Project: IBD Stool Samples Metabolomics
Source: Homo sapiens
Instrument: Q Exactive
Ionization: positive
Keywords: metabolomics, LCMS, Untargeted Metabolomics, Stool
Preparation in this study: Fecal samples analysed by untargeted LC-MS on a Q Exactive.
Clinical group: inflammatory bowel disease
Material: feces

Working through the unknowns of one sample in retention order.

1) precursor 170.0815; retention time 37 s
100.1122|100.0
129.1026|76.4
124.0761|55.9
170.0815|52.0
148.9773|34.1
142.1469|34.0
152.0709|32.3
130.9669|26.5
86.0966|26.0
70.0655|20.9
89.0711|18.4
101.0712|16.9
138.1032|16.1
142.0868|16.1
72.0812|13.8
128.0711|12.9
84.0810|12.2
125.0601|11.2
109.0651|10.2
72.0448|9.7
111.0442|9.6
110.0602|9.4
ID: Best ion formula, uncertain: C8H12NO3+. Much of the strong signal is not assigned to this ion.

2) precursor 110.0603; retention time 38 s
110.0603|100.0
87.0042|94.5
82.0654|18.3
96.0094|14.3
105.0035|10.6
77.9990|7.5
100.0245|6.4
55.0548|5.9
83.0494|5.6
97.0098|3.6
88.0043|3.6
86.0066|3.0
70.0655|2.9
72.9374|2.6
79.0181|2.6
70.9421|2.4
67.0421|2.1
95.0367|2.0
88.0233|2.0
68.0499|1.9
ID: Best ion formula, uncertain: C6H8NO+. This scan alone may not settle the call. Much of the strong signal is not assigned to this ion.

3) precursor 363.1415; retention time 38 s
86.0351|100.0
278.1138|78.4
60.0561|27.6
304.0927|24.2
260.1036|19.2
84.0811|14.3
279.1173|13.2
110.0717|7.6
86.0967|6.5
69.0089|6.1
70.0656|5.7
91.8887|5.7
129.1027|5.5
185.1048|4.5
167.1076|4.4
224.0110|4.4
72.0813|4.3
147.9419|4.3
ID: Small ions: 129.1027 C6H13N2O+, 110.0717 C5H8N3+, 86.0967 C5H12N+, 84.0811 C5H10N+, 70.0656 C4H8N+, 69.0089 C2HN2O+. Formula candidates: C15H19N6O5+ (score 0.40, explains 88%). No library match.

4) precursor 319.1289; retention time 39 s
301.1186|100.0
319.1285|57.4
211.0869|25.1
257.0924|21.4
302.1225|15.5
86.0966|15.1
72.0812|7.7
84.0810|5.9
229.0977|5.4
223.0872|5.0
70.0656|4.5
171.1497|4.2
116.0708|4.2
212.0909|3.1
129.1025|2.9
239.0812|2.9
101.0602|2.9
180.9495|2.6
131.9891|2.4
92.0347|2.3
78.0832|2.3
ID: C16H19N2O5+; most likely C16H18N2O5 as [M+H]+. No structure assigned. This scan alone may not settle the call. Confidence 0.77.
Peak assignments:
  m/z 70.0656 C4H8N+
  m/z 72.0812 C4H10N+
  m/z 84.0810 C5H10N+
  m/z 86.0966 C5H12N+
  m/z 116.0708 C5H10NO2+
  m/z 211.0869 C13H11N2O+ (C3H8O4 lost)
  m/z 223.0872 C14H11N2O+ (C2H8O4 lost)
  m/z 229.0977 C13H13N2O2+ (C3H6O3 lost)
  m/z 257.0924 C14H13N2O3+ (C2H6O2 lost)
  m/z 301.1186 C16H17N2O4+ (H2O lost)
  m/z 319.1285 C16H19N2O5+ (precursor)

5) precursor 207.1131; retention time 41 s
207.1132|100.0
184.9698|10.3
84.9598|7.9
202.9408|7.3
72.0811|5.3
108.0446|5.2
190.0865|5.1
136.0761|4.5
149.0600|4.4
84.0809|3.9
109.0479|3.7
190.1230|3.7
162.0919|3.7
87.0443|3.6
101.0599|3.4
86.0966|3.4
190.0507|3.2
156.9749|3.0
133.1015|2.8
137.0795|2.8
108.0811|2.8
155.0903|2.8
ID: C11H15N2O2+; most likely C11H14N2O2 as [M+H]+. No structure assigned. Confidence 0.83.
Peak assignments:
  m/z 72.0811 C4H10N+ (C7H5NO2 lost)
  m/z 84.0809 C5H10N+ (C6H5NO2 lost)
  m/z 86.0966 C5H12N+ (C6H3NO2 lost)
  m/z 87.0443 C4H7O2+ (C7H8N2 lost)
  m/z 101.0599 C5H9O2+ (C6H6N2 lost)
  m/z 108.0446 C6H6NO+ (C5H9NO lost)
  m/z 108.0811 C7H10N+ (C4H5NO2 lost)
  m/z 133.1015 C10H13+ (CH2N2O2 lost)
  m/z 136.0761 C8H10NO+ (C3H5NO lost)
  m/z 149.0600 C9H9O2+ (C2H6N2 lost)
  m/z 162.0919 C10H12NO+ (CH3NO lost)
  m/z 190.0865 C11H12NO2+ (NH3 lost)
  m/z 207.1132 C11H15N2O2+ (precursor)

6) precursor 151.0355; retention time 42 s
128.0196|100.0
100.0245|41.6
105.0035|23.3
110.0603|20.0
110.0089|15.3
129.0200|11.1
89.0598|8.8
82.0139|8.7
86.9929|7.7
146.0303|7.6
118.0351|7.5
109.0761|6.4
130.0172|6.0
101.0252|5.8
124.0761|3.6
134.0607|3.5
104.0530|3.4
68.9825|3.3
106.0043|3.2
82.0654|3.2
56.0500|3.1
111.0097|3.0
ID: Reads as magnesium adduct ion (MgC5H7N2O2+). Confidence 0.79.

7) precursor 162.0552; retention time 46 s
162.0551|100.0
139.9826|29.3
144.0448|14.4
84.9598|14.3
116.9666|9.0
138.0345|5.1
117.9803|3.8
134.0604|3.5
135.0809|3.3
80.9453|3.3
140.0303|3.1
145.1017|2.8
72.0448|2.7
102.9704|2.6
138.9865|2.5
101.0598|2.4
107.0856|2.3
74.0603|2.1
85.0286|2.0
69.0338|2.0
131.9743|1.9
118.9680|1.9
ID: Best ion formula, uncertain: C9H8NO2+.

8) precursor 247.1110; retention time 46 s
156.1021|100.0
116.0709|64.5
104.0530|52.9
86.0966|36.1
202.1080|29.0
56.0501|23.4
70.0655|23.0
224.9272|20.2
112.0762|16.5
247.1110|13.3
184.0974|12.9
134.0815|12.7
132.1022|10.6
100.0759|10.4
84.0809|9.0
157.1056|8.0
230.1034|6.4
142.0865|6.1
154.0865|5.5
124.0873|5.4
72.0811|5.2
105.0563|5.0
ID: Likely Methionylproline, CSCCC(N)C(=O)N1CCCC1C(=O)O or a close isomer (C10H18N2O3S, [M+H]+). Class: Carboxylic acids and derivatives. Confidence 0.74.
Chance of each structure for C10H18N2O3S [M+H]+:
  Methionylproline, CSCCC(N)C(=O)N1CCCC1C(=O)O: 0.74
  none of these: 0.26
Peak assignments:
  m/z 56.0501 C3H6N+ (C7H13NO3S lost)
  m/z 70.0655 C4H8N+ (C6H11NO3S lost)
  m/z 72.0811 C4H10N+ (C6H9NO3S lost)
  m/z 84.0809 C5H10N+ (C5H9NO3S lost)
  m/z 86.0966 C5H12N+ (C5H7NO3S lost)
  m/z 100.0759 C5H10NO+ (C5H9NO2S lost)
  m/z 104.0530 C4H10NS+ (C6H9NO3 lost)
  m/z 112.0762 C6H10NO+ (C4H9NO2S lost)
  m/z 116.0709 C5H10NO2+ (C5H9NOS lost)
  m/z 132.1022 C6H14NO2+ (C4H5NOS lost)
  m/z 134.0815 C5H12NO3+ (C5H7NS lost)
  m/z 142.0865 C7H12NO2+ (C3H7NOS lost)
  m/z 154.0865 C8H12NO2+ (C2H7NOS lost)
  m/z 156.1021 C8H14NO2+ (C2H5NOS lost)
  m/z 184.0974 C9H14NO3+ (CH5NS lost)
  m/z 247.1110 C10H19N2O3S+ (precursor)

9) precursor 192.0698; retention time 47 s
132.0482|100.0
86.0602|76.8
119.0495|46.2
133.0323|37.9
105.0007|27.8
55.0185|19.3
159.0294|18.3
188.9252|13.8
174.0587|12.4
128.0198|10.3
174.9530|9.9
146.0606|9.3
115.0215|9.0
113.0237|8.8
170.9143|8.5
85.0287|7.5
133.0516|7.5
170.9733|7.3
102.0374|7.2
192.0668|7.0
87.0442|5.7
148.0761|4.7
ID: [M+H]+ of C7H13NO3S; best candidate, uncertain: 3-(2-acetamidoethylsulfanyl)propanoic acid, CC(=O)NCCSCCC(=O)O. Confidence 0.65.
Chance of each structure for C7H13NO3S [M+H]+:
  3-(2-acetamidoethylsulfanyl)propanoic acid, CC(=O)NCCSCCC(=O)O: 0.65
  none of these: 0.35
Peak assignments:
  m/z 55.0185 C3H3O+ (C4H11NO2S lost)
  m/z 85.0287 C4H5O2+ (C3H9NOS lost)
  m/z 86.0602 C4H8NO+ (C3H6O2S lost)
  m/z 87.0442 C4H7O2+ (C3H7NOS lost)
  m/z 102.0374 C4H8NS+ (C3H6O3 lost)
  m/z 105.0007 C3H5O2S+ (C4H9NO lost)
  m/z 113.0237 C5H5O3+ (C2H9NS lost)
  m/z 115.0215 C5H7OS+ (C2H7NO2 lost)
  m/z 132.0482 C5H10NOS+ (C2H4O2 lost)
  m/z 133.0323 C5H9O2S+ (C2H5NO lost)
  m/z 174.0587 C7H12NO2S+ (H2O lost)

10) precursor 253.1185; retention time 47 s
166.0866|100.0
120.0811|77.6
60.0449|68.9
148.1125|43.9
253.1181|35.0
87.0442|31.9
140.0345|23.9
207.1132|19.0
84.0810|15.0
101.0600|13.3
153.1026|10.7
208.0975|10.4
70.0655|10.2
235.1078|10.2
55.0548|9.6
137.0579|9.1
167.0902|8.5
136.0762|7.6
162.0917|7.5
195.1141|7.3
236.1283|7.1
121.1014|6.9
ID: Likely Ser-phe, NC(CO)C(=O)NC(Cc1ccccc1)C(=O)O or a close isomer (C12H16N2O4, [M+H]+). Confidence 0.76.
Chance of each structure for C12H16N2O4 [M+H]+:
  Ser-phe, NC(CO)C(=O)NC(Cc1ccccc1)C(=O)O: 0.76
  none of these: 0.24
Peak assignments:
  m/z 55.0548 C4H7+ (C8H10N2O4 lost)
  m/z 60.0449 C2H6NO+ (C10H11NO3 lost)
  m/z 70.0655 C4H8N+ (C8H9NO4 lost)
  m/z 84.0810 C5H10N+ (C7H7NO4 lost)
  m/z 87.0442 C4H7O2+ (C8H10N2O2 lost)
  m/z 101.0600 C5H9O2+ (C7H8N2O2 lost)
  m/z 120.0811 C8H10N+ (C4H7NO4 lost)
  m/z 121.1014 C9H13+ (C3H4N2O4 lost)
  m/z 136.0762 C8H10NO+ (C4H7NO3 lost)
  m/z 140.0345 C6H6NO3+ (C6H11NO lost)
  m/z 148.1125 C10H14N+ (C2H3NO4 lost)
  m/z 153.1026 C8H13N2O+ (C4H4O3 lost)
  m/z 162.0917 C10H12NO+ (C2H5NO3 lost)
  m/z 166.0866 C9H12NO2+ (C3H5NO2 lost)
  m/z 195.1141 C10H15N2O2+ (C2H2O2 lost)
  m/z 207.1132 C11H15N2O2+ (CH2O2 lost)
  m/z 208.0975 C11H14NO3+ (CH3NO lost)
  m/z 235.1078 C12H15N2O3+ (H2O lost)
  m/z 253.1181 C12H17N2O4+ (precursor)

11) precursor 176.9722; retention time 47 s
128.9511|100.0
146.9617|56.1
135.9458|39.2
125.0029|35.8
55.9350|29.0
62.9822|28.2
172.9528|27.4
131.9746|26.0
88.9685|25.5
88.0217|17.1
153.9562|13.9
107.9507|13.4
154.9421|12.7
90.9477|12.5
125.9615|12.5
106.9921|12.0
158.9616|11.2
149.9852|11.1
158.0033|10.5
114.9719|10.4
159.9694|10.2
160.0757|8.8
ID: Likely inorganic or metal-containing ion. Confidence 0.80.

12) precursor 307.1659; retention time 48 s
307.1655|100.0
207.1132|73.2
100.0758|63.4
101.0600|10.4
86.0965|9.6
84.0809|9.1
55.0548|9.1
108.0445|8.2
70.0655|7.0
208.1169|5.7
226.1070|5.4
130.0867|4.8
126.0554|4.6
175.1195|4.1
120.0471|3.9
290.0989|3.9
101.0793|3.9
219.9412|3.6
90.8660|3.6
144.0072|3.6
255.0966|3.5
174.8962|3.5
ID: Best ion formula, uncertain: C16H23N2O4+. This ion alone may not settle the call. Confidence 0.59.
Peak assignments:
  m/z 55.0548 C4H7+
  m/z 70.0655 C4H8N+
  m/z 84.0809 C5H10N+
  m/z 86.0965 C5H12N+
  m/z 100.0758 C5H10NO+
  m/z 101.0600 C5H9O2+
  m/z 108.0445 C6H6NO+ (C10H17NO3 lost)
  m/z 126.0554 C6H8NO2+ (C10H15NO2 lost)
  m/z 130.0867 C6H12NO2+ (C10H11NO2 lost)
  m/z 207.1132 C11H15N2O2+ (C5H8O2 lost)
  m/z 226.1070 C11H16NO4+ (C5H7N lost)
  m/z 307.1655 C16H23N2O4+ (precursor)

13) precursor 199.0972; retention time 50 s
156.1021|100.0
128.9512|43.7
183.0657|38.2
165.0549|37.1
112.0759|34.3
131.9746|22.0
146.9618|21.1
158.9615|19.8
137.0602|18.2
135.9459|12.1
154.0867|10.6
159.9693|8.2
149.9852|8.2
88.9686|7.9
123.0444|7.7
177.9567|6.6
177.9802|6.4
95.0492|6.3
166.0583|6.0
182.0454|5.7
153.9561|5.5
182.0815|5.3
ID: Best ion formula, uncertain: C10H15O4+. Much of the strong signal is not assigned to this ion.

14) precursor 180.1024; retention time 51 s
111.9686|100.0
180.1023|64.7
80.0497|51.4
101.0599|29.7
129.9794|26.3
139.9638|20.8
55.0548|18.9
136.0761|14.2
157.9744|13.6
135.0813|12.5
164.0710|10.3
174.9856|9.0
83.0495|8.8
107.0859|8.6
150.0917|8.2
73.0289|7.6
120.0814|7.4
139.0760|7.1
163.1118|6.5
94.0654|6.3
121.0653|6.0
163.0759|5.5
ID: Best ion formula, uncertain: C10H14NO2+.

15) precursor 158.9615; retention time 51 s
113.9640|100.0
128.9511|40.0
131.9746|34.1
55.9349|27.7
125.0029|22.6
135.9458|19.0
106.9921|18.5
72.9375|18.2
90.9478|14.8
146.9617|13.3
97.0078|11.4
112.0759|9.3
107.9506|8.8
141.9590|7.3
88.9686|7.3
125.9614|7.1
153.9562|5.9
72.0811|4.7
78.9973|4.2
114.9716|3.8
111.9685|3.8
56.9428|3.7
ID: Likely inorganic or metal-containing ion. Confidence 0.80.
